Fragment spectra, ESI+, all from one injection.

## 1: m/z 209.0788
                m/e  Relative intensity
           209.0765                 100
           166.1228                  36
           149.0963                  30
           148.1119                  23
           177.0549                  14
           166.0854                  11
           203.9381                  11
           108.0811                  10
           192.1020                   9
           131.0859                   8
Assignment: Unassigned. Retention time: 0.7 min.

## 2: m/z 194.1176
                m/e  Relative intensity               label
           194.1178                 100 C11H16NO2+ (precursor)
           135.0442                  50 C8H7O2+ (loss of C3H9N)
            58.0657                  15            C3H8N+
           188.9253                   4
           107.0492                   2 C7H7O+ (loss of C4H9NO)
           170.9138                   2
           176.0713                   1
           189.0445                   1
           113.9634                   1
           166.0861                   1
Assignment: Likely formula C11H16NO2 ([M]+, ion C11H16NO2+). Retention time: 0.7 min.
Possible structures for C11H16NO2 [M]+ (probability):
  0.51 (4-carboxyphenyl)methyl-trimethylazanium, C[N+](C)(C)Cc1ccc(C(=O)O)cc1
  0.06 (3-carboxyphenyl)methyl-trimethylazanium, C[N+](C)(C)Cc1cccc(C(=O)O)c1
  0.43 not listed

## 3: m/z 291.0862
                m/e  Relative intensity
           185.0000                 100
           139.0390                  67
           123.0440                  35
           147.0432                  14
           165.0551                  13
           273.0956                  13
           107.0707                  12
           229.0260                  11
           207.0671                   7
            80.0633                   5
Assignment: Composition C15H15O6+; not identified further. Retention time: 0.7 min.

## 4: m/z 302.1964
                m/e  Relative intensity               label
           102.0916                 100          C5H12NO+
           302.1965                  53 C15H28NO5+ (precursor)
           123.1169                  29            C9H15+
           151.0394                  13           C8H7O3+
            81.0704                   7             C6H9+
           123.0443                   6           C7H7O2+
            62.0606                   6           C2H8NO+
           128.1075                   5          C7H14NO+
            84.0811                   4           C5H10N+
            68.1022                   3
Assignment: Tentatively CC1(C)CC(OC(=O)CCC(=O)O)CC(C)(C)N1CCO (C15H27NO5, [M+H]+). Retention time: 0.7 min.
Possible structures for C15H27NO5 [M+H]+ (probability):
  0.64 CC1(C)CC(OC(=O)CCC(=O)O)CC(C)(C)N1CCO
  0.05 CC1(C)CC(O)CC(C)(C)N1CCOC(=O)CCC(=O)O
  0.04 CCON1C(C)(C)CC(OC(=O)CCC(=O)O)CC1(C)C
  0.03 CC(O)N1C(C)(C)CC(OC(=O)CCC(=O)O)CC1(C)C
  0.24 not listed

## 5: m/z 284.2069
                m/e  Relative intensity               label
           239.1492                 100 C10H23O6+ (loss of C2H7N)
            89.0599                  80           C4H9O2+
           133.0859                  66          C6H13O3+
           177.1117                   7
Assignment: Tentatively 3,6,9,12,15-Pentaoxaheptadecan-1-ol, CCOCCOCCOCCOCCOCCO (C12H26O6, [M+NH4]+). Class: Organooxygen compounds. Retention time: 0.9 min.
Possible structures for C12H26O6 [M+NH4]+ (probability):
  0.55 3,6,9,12,15-Pentaoxaheptadecan-1-ol, CCOCCOCCOCCOCCOCCO
  0.45 not listed

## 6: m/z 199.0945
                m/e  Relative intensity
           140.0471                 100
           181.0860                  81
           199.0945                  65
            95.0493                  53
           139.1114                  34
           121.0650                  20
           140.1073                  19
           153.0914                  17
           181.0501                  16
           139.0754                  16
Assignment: Tentative composition C8H16NaO4+. Another ion of the same compound would help confirm this. Retention time: 1.0 min.

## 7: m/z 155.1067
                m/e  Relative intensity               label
           155.1069                 100 C9H15O2+ (precursor)
           111.0443                  93 C6H7O2+ (loss of C3H8)
           113.9639                  92
            97.0650                  85 C6H9O+ (loss of C3H6O)
           140.0469                  75
            99.0442                  73 C5H7O2+ (loss of C4H8)
            72.9375                  55
           131.9745                  51
            95.0493                  50 C6H7O+ (loss of C3H8O)
            95.0857                  43 C7H11+ (loss of C2H4O2)
Assignment: Likely formula C9H14O2 ([M+H]+, ion C9H15O2+). Retention time: 1.1 min.

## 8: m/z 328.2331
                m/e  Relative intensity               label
            89.0599                 100           C4H9O2+
           283.1758                  76 C12H27O7+ (loss of C2H7N)
           133.0862                  58          C6H13O3+
           177.1125                  24          C8H17O4+
           195.1228                   8          C8H19O5+
           188.8875                   7
Assignment: Tentatively CCOCCOCCOCCOCCOCCOCCO (C14H30O7, [M+NH4]+). Class: Organooxygen compounds. Retention time: 1.2 min.
Possible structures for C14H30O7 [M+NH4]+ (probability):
  0.63 CCOCCOCCOCCOCCOCCOCCO
  0.37 not listed

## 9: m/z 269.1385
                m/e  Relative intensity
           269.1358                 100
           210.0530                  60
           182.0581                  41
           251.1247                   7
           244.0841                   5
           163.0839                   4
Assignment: Tentative formulas, best first: C14H21O5+, score 0.86. Top candidate: [M+H]+ of C14H20O5. Retention time: 1.2 min.

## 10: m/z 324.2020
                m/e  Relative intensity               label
            86.0604                 100           C4H8NO+
           324.2024                  87 C14H30NO7+ (precursor)
            87.0444                  44           C4H7O2+
            89.0598                  30           C4H9O2+
           112.0754                   7          C6H10NO+
           225.1242                   6
            83.8818                   6
Assignment: Tentative composition C14H30NO7+. Retention time: 1.6 min.
Possible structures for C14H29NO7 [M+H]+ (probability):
  0.21 CC(=O)NCCOCCOCCOCCOCCOCCO
  0.07 NCCCC(=O)OCCOCCOCCOCCOCCO (in silico)
  0.04 CC(=O)OCCOCCOCCOCCOCCOCCN
  0.68 not listed

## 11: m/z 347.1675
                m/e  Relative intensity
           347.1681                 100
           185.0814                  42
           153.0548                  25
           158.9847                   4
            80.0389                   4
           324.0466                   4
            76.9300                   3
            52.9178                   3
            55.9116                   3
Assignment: Low-mass fragments fit 153.0548 C8H9O3+. Tentative formulas, best first: C14H28NaO8+, score 0.09. Retention time: 1.7 min.

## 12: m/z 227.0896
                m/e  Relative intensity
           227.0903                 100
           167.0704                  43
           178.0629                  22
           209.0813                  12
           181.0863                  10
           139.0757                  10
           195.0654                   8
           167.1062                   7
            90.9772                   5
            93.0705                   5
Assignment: No confident match or formula. Retention time: 1.9 min.

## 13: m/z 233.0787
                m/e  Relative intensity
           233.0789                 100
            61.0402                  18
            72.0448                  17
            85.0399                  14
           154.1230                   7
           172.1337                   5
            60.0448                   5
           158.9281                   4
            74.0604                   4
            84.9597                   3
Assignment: Reads as inorganic or metal-containing ion. A better scan would help confirm this. Retention time: 1.9 min.

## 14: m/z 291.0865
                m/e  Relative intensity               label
           221.0809                 100 C12H13O4+ (loss of C3H2O2)
           123.0443                  81           C7H7O2+
           139.0395                  72           C7H7O3+
           141.0442                  71
           289.3291                  63
           278.2466                  62
            50.9602                  46
Assignment: Tentatively epicatechin, Oc1cc(O)c2c(c1)OC(c1ccc(O)c(O)c1)C(O)C2 (C15H14O6, [M+H]+). Retention time: 1.9 min.
Possible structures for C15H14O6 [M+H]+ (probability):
  0.56 epicatechin, Oc1cc(O)c2c(c1)OC(c1ccc(O)c(O)c1)C(O)C2
  0.08 Robinetinidol, Oc1ccc2c(c1)OC(c1cc(O)c(O)c(O)c1)C(O)C2
  0.06 3`,4,4`,5,7-Pentahydroxyflavan, Oc1cc(O)c2c(c1)OC(c1ccc(O)c(O)c1)CC2O
  0.30 not listed

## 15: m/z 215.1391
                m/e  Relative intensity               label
           215.1405                 100 C10H19N2O3+ (precursor)
           155.1069                  76 C9H15O2+ (loss of CH4N2O)
            61.0402                  22
            95.0857                  16            C7H11+
            85.0399                  13          C3H5N2O+
           154.1228                  12 C9H16NO+ (loss of CH3NO2)
           109.1014                   9            C8H13+
            67.0547                   5             C5H7+
            71.0132                   5           C3H3O2+
            84.0447                   5           C4H6NO+
Assignment: Tentatively Dethiobiotin, CC1NC(=O)NC1CCCCCC(=O)O (C10H18N2O3, [M+H]+). Retention time: 2.1 min.
Possible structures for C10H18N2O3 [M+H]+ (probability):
  0.59 Dethiobiotin, CC1NC(=O)NC1CCCCCC(=O)O
  0.41 not listed

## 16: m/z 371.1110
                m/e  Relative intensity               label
           371.1109                 100 C18H20NaO7+ (precursor)
           233.0789                  33       C11H14NaO4+
            89.0598                   4           C4H9O2+
           239.1215                   4
           201.1027                   3
           353.1013                   2 C18H18NaO6+ (loss of H2O)
           344.1832                   2
           133.0862                   2          C6H13O3+
           353.1874                   2
           143.0106                   2         C7H4NaO2+
Assignment: Tentative composition C18H20NaO7+. A better scan would help confirm this. Retention time: 3.6 min.

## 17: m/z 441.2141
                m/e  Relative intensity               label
           149.0600                 100           C9H9O2+
            59.0497                  27            C3H7O+
           142.9388                  24
           105.0336                  17            C7H5O+
           193.0862                  11         C11H13O3+
           173.0813                  10          C8H13O4+
           117.0911                  10          C6H13O2+
           115.0392                   6           C5H7O3+
           163.0755                   5         C10H11O2+
           159.0653                   4
Assignment: Tentative composition C22H33O9+. Retention time: 4.3 min.

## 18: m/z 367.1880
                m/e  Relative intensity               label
           135.0207                 100          C4H8O3P+
           191.0833                  21         C8H16O3P+
           180.9899                  20          C4H6O6P+
           153.0314                  18         C4H10O4P+
           247.1459                  12        C12H24O3P+
           307.1686                   7
           195.0418                   6         C6H12O5P+
           152.9955                   5          C3H6O5P+
           162.9787                   5          C4H4O5P+
           251.1041                   5        C10H20O5P+
Assignment: Likely formula C16H31O7P ([M+H]+, ion C16H32O7P+). Another ion of the same compound would help confirm this. Retention time: 4.5 min.

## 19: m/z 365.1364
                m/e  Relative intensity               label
           365.1372                 100 C20H22NaO5+ (precursor)
            71.0859                   4            C5H11+
            81.0702                   4             C6H9+
           259.1335                   4         C16H19O3+
           347.2212                   3
           303.1590                   3
           211.0946                   2        C9H16NaO4+
            95.0860                   2            C7H11+
           123.0800                   2           C8H11O+
            69.0703                   2             C5H9+
Assignment: Tentative composition C20H22NaO5+. Retention time: 4.5 min.

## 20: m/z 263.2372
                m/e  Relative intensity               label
           263.2374                 100 C18H31O+ (precursor)
           245.2268                  64 C18H29+ (loss of H2O)
            95.0857                  50            C7H11+
            81.0701                  46             C6H9+
           109.1013                  35            C8H13+
            67.0547                  28             C5H7+
           121.1013                  27            C9H13+
           133.1014                  27           C10H13+
           147.1169                  23           C11H15+
           119.0856                  19            C9H11+
Assignment: Composition C18H31O+; not identified further. Class: Fatty Acyls. Retention time: 5.1 min.

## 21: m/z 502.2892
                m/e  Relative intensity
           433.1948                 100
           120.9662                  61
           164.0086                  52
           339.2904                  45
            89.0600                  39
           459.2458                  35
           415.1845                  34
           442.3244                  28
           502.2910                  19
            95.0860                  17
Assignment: Composition C23H46NNaO7P+; not identified further. Retention time: 5.3 min.

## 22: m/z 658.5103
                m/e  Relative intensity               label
            89.0599                 100           C4H9O2+
           133.0861                  60          C6H13O3+
            71.0860                  42            C5H11+
            57.0705                  41             C4H9+
            85.1014                  30            C6H13+
           177.1125                  18          C8H17O4+
            87.0443                   9           C4H7O2+
           117.0912                   8          C6H13O2+
            73.0652                   6            C4H9O+
            69.0704                   5             C5H9+
Assignment: Tentatively C13-Alcohol-10-ethoxylate, CCCCCCCCCCCCCOCCOCCOCCOCCOCCOCCOCCOCCOCCOCCO or a related isomer (C33H68O11, [M+NH4]+). Retention time: 5.7 min.
Possible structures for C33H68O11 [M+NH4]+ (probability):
  0.38 C13-Alcohol-10-ethoxylate, CCCCCCCCCCCCCOCCOCCOCCOCCOCCOCCOCCOCCOCCOCCO
  0.04 CC(C)CCCCCCCCCCOCCOCCOCCOCCOCCOCCOCCOCCOCCOCCO
  0.58 not listed

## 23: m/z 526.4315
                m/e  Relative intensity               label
            89.0599                 100
           133.0861                  62
            57.0705                  49             C4H9+
            71.0859                  49            C5H11+
            85.1014                  31            C6H13+
           177.1124                  18
           327.2018                  10         C14H31O8+
           509.4056                   7 C27H57O8+ (loss of NH3)
            69.0703                   5             C5H9+
            99.1170                   5            C7H15+
Assignment: Tentatively CCCCCCCCCCCCCOCCOCCOCCOCCOCCOCCOCCO or a related isomer (C27H56O8, [M+NH4]+). Class: Organooxygen compounds. Retention time: 5.8 min.
Possible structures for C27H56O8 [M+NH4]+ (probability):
  0.69 CCCCCCCCCCCCCOCCOCCOCCOCCOCCOCCOCCO
  0.04 CC(C)CCCCCCCCCCOCCOCCOCCOCCOCCOCCOCCO
  0.27 not listed

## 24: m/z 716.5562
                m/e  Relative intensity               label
            89.0599                 100           C4H9O2+
           133.0861                  61          C6H13O3+
            71.0860                  48            C5H11+
            57.0705                  35             C4H9+
            85.1014                  35            C6H13+
           177.1123                  18          C8H17O4+
            87.0443                  14           C4H7O2+
           103.0391                  12           C4H7O3+
           117.0913                  10          C6H13O2+
            73.0652                   7            C4H9O+
Assignment: Tentatively CCCCCCCCCCCCCCOCCOCCOCCOCCOCCOCCOCCOCCOCCOCCOCCO or a related isomer (C36H74O12, [M+NH4]+). Class: Organooxygen compounds. Retention time: 5.9 min.
Possible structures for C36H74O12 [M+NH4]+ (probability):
  0.56 CCCCCCCCCCCCCCOCCOCCOCCOCCOCCOCCOCCOCCOCCOCCOCCO
  0.44 not listed

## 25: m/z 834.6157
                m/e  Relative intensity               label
            89.0599                 100           C4H9O2+
           133.0861                  52          C6H13O3+
            71.0860                  32            C5H11+
            57.0705                  29             C4H9+
            85.1014                  20            C6H13+
            87.0443                  16           C4H7O2+
           177.1124                  14          C8H17O4+
            73.0652                  10            C4H9O+
           117.0912                   8          C6H13O2+
           131.0704                   4          C6H11O3+
Assignment: Likely formula C41H84O15 ([M+NH4]+, ion C41H88NO15+). Retention time: 5.9 min.
Possible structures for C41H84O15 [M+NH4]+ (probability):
  0.28 CCCCCCCCCCCCCOCCOCCOCCOCCOCCOCCOCCOCCOCCOCCOCCOCCOCCOCCO
  0.06 CC(C)CCCCCCCCCCOCCOCCOCCOCCOCCOCCOCCOCCOCCOCCOCCOCCOCCOCCO
  0.66 not listed

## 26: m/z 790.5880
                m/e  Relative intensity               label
            89.0599                 100           C4H9O2+
           133.0861                  55          C6H13O3+
            71.0860                  28            C5H11+
            57.0705                  25             C4H9+
            85.1014                  21            C6H13+
           177.1124                  15          C8H17O4+
            87.0442                  14           C4H7O2+
           117.0911                   9          C6H13O2+
            73.0652                   8            C4H9O+
           131.0704                   4
Assignment: Likely formula C39H80O14 ([M+NH4]+, ion C39H84NO14+). Class: Organooxygen compounds. Retention time: 6.0 min.
Possible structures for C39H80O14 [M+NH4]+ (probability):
  0.26 CCCCCCCCCCCCCOCCOCCOCCOCCOCCOCCOCCOCCOCCOCCOCCOCCOCCO
  0.05 CC(C)CCCCCCCCCCOCCOCCOCCOCCOCCOCCOCCOCCOCCOCCOCCOCCOCCO
  0.69 not listed

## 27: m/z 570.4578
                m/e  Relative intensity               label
            89.0599                 100           C4H9O2+
           133.0861                  56          C6H13O3+
            57.0705                  26             C4H9+
            71.0859                  26            C5H11+
            85.1014                  19            C6H13+
           177.1124                  17          C8H17O4+
           371.2281                   6         C16H35O9+
            87.0442                   5           C4H7O2+
            73.0652                   5            C4H9O+
           117.0911                   4          C6H13O2+
Assignment: Tentatively CCCCCCCCCCCCCOCCOCCOCCOCCOCCOCCOCCOCCO or a related isomer (C29H60O9, [M+NH4]+). Class: Organooxygen compounds. Retention time: 6.0 min.
Possible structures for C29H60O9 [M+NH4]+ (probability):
  0.41 CCCCCCCCCCCCCOCCOCCOCCOCCOCCOCCOCCOCCO
  0.10 CC(C)CCCCCCCCCCOCCOCCOCCOCCOCCOCCOCCOCCO
  0.49 not listed

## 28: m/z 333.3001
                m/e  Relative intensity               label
            89.0599                 100
            57.0705                  38             C4H9+
            71.0859                  36            C5H11+
           151.0968                  32          C6H15O4+
            85.1014                  22            C6H13+
           133.0860                  16
           107.0704                   5          C4H11O3+
            99.1170                   2
            97.1012                   2
            69.0704                   2
Assignment: Tentatively 2-[2-(2-tridecoxyethoxy)ethoxy]ethanol, CCCCCCCCCCCCCOCCOCCOCCO or a related isomer (C19H40O4, [M+H]+). Class: Organooxygen compounds. Retention time: 6.1 min.
Possible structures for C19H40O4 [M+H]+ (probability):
  0.65 2-[2-(2-tridecoxyethoxy)ethoxy]ethanol, CCCCCCCCCCCCCOCCOCCOCCO
  0.04 2-[2-[2-(11-methyldodecoxy)ethoxy]ethoxy]ethanol, CC(C)CCCCCCCCCCOCCOCCOCCO
  0.31 not listed

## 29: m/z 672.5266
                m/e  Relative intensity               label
            89.0599                 100           C4H9O2+
           133.0861                  61          C6H13O3+
            71.0859                  35            C5H11+
            57.0705                  33             C4H9+
            85.1014                  23            C6H13+
           177.1125                  16          C8H17O4+
            87.0443                   9           C4H7O2+
            73.0652                   9            C4H9O+
           117.0911                   7          C6H13O2+
            69.0704                   4             C5H9+
Assignment: Tentatively CCCCCCCCCCCCCCOCCOCCOCCOCCOCCOCCOCCOCCOCCOCCO or a related isomer (C34H70O11, [M+NH4]+). Class: Organooxygen compounds. Retention time: 6.2 min.
Possible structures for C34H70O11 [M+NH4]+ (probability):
  0.59 CCCCCCCCCCCCCCOCCOCCOCCOCCOCCOCCOCCOCCOCCOCCO
  0.41 not listed

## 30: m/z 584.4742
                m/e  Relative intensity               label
            89.0599                 100           C4H9O2+
           133.0861                  59          C6H13O3+
            71.0860                  35            C5H11+
            57.0705                  32             C4H9+
            85.1014                  26            C6H13+
           177.1124                  17          C8H17O4+
            87.0443                   6           C4H7O2+
           371.2283                   6         C16H35O9+
           117.0913                   5          C6H13O2+
            73.0653                   5            C4H9O+
Assignment: Tentatively CCCCCCCCCCCCCCOCCOCCOCCOCCOCCOCCOCCOCCO or a related isomer (C30H62O9, [M+NH4]+). Class: Organooxygen compounds. Retention time: 6.2 min.
Possible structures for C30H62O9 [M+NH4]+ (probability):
  0.50 CCCCCCCCCCCCCCOCCOCCOCCOCCOCCOCCOCCOCCO
  0.50 not listed

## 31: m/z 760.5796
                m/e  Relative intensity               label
            89.0599                 100           C4H9O2+
           133.0861                  70          C6H13O3+
            71.0859                  25            C5H11+
            57.0705                  23             C4H9+
            85.1015                  20            C6H13+
           177.1123                  16          C8H17O4+
            87.0444                  13           C4H7O2+
            73.0652                   8            C4H9O+
           117.0912                   7          C6H13O2+
            59.0497                   4            C3H7O+
Assignment: Tentatively CCCCCCCCCCCCCCOCCOCCOCCOCCOCCOCCOCCOCCOCCOCCOCCOCCO or a related isomer (C38H78O13, [M+NH4]+). Class: Organooxygen compounds. Retention time: 6.2 min.
Possible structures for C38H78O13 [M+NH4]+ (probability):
  0.52 CCCCCCCCCCCCCCOCCOCCOCCOCCOCCOCCOCCOCCOCCOCCOCCOCCO
  0.48 not listed

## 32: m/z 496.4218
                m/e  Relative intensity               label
            89.0599                 100
           133.0861                  56
            71.0860                  38            C5H11+
            57.0705                  32             C4H9+
            85.1015                  27            C6H13+
           283.1754                  24         C12H27O7+
           177.1126                  18
           103.0754                  11          C5H11O2+
           479.3949                  10 C26H55O7+ (loss of NH3)
            59.0497                   9            C3H7O+
Assignment: Tentatively 3,6,9,12,15,18-Hexaoxadotriacontan-1-ol, CCCCCCCCCCCCCCOCCOCCOCCOCCOCCOCCO or a related isomer (C26H54O7, [M+NH4]+). Retention time: 6.3 min.
Possible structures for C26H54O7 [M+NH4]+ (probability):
  0.57 3,6,9,12,15,18-Hexaoxadotriacontan-1-ol, CCCCCCCCCCCCCCOCCOCCOCCOCCOCCOCCO
  0.43 not listed

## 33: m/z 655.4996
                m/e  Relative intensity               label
            89.0599                 100           C4H9O2+
           133.0858                  41          C6H13O3+
            57.0705                  23             C4H9+
            71.0860                  21            C5H11+
            85.1015                  21            C6H13+
            87.0442                  13           C4H7O2+
           644.9496                   9
           563.5123                   7
           117.0911                   7          C6H13O2+
            59.0497                   7            C3H7O+
Assignment: Tentatively CCCCCCCCCCCCCCOCCOCCOCCOCCOCCOCCOCCOCCOCCOCCO or a related isomer (C34H70O11, [M+H]+). Class: Organooxygen compounds. Retention time: 6.4 min.
Possible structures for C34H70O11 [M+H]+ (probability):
  0.66 CCCCCCCCCCCCCCOCCOCCOCCOCCOCCOCCOCCOCCOCCOCCO
  0.34 not listed

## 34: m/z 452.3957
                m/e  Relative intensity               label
            89.0599                 100
           180.9899                  88
           133.0863                  50
            57.0705                  43             C4H9+
           103.0754                  41          C5H11O2+
            71.0860                  36            C5H11+
            85.1013                  32            C6H13+
           239.1504                  31
            59.0497                  25            C3H7O+
           181.9935                  19
Assignment: Likely formula C24H50O6 ([M+NH4]+, ion C24H54NO6+). Retention time: 6.4 min.
Possible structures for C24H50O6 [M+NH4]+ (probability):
  0.28 CCCCCCCCCCCCCCOCCOCCOCCOCCOCCO
  0.03 CCCCCCCCCCCCCOCCOCCOCCOCCOCCOC
  0.69 not listed

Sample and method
Species: Homo sapiens
Mass spectrometer: Q Exactive
This injection: method: C18 reverse phase, positive ESI, Q Exactive; material: skin swab; extract: ethanol-water (1:1); treatment: bacteriophage therapy with antibiotics; clinical group: Staphylococcus aureus device infection; time: day 10
Study: Bacteriophage
